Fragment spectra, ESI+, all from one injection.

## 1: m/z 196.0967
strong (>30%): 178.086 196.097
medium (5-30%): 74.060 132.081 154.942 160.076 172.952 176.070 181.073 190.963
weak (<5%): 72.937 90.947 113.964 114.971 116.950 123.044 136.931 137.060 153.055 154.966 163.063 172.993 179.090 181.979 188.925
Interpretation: [M+H]+ of C10H13NO3; best candidate, uncertain: N-methyl-4,6,7-trihydroxy-1,2,3,4-tetrahydroisoquinoline, CN1Cc2cc(O)c(O)cc2C(O)C1. RT = 18 s.
Ranked candidates for C10H13NO3 [M+H]+: N-methyl-4,6,7-trihydroxy-1,2,3,4-tetrahydroisoquinoline, CN1Cc2cc(O)c(O)cc2C(O)C1: 0.55 | 2-methyl-3,4-dihydro-1H-isoquinoline-4,7,8-triol, CN1Cc2c(ccc(O)c2O)C(O)C1: 0.09 | CN1Cc2cc(O)c(O)cc2CC1O (in silico): 0.03 | other: 0.33
Fragment ions: 74.060: C3H8NO+ | 123.044: C7H7O2+ | 132.081: C9H10N+ | 160.076: C10H10NO+ | 178.086: C10H12NO2+ | 196.097: precursor

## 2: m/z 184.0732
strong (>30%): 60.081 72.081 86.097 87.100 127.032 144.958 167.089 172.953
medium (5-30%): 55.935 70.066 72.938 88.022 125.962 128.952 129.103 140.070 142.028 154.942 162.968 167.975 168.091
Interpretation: Composition C5H15NO4P+; not identified further. A better scan would help confirm this. Some main peaks are unassigned, so the spectrum may be mixed. RT = 21 s

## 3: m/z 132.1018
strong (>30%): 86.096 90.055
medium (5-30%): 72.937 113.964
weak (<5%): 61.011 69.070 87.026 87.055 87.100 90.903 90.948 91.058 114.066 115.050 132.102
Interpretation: Likely formula C6H13NO2 ([M+H]+, ion C6H14NO2+). A better scan would help confirm this. RT = 22 s.
Ranked candidates for C6H13NO2 [M+H]+: 2-(propan-2-ylamino)propanoic acid, CC(C)NC(C)C(=O)O: 0.23 | Leucine, CC(C)CC(N)C(=O)O: 0.07 | other: 0.70
Fragment ions: 86.096: C5H12N+ | 90.055: C3H8NO2+ | 132.102: precursor

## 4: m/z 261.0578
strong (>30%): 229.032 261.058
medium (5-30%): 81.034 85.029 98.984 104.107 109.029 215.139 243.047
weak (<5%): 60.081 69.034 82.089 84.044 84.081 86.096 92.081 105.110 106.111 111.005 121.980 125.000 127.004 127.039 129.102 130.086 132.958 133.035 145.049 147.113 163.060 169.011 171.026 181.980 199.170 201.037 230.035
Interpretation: Likely formula C8H14O8 ([M+Na]+, ion C8H14NaO8+). RT = 17 s.
Ranked candidates for C8H14O8 [M+Na]+: mucic acid dimethyl ester, COC(=O)C(O)C(O)C(O)C(O)C(=O)OC: 0.21 | other: 0.79
Fragment ions: 81.034: C5H5O+ | 85.029: C4H5O2+ | 109.029: C6H5O2+ | 127.039: C6H7O3+ | 163.060: C6H11O5+ | 169.011: C5H6NaO5+ | 201.037: C6H10NaO6+ | 229.032: C7H10NaO7+ | 243.047: C8H12NaO7+ | 261.058: precursor

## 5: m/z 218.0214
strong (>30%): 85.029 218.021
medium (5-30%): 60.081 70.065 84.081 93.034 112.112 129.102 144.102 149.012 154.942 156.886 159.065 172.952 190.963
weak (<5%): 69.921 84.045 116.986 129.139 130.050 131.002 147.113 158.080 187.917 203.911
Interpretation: Small ions: 93.034 C6H5O+, 85.029 C4H5O2+, 70.065 C4H8N+. RT = 17 s

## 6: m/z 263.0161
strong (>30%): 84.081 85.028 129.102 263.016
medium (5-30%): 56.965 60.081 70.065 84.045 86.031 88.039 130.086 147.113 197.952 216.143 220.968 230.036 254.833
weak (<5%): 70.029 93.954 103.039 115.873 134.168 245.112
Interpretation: Small ions: 88.039 C3H6NO2+, 85.028 C4H5O2+, 84.045 C4H6NO+, 60.081 C3H10N+. RT = 16 s

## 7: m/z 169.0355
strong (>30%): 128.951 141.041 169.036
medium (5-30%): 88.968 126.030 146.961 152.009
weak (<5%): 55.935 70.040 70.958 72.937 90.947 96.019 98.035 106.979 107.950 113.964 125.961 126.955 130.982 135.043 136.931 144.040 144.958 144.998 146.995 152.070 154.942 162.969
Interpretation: [M+H]+ of C5H4N4O3, probably Uric acid, O=c1[nH]c(=O)c2[nH]c(O)nc2[nH]1. RT = 21 s

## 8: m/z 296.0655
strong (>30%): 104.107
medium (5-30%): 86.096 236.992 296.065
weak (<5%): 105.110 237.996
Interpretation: [M+K]+ of C8H20NO6P, probably Glycero-3-phosphocholine, C[N+](C)(C)CCOP(=O)([O-])OCC(O)CO. Likely class: Glycerophospholipids. RT = 15 s.
Ranked candidates for C8H20NO6P [M+K]+: Glycero-3-phosphocholine, C[N+](C)(C)CCOP(=O)([O-])OCC(O)CO: 0.87 | other: 0.13
Fragment ions: 86.096: C5H12N+ | 104.107: C5H14NO+ choline | 236.992: C5H11KO6P+ | 296.065: precursor

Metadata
Source: Mus musculus
Mass spectrometer: Q Exactive
Run details: extract: methanol-water (1:1); method: C18 reverse phase, positive ESI, Q Exactive; material: adrenal gland; sex: female
Title: ABX 3D Mouse Plates 17-21
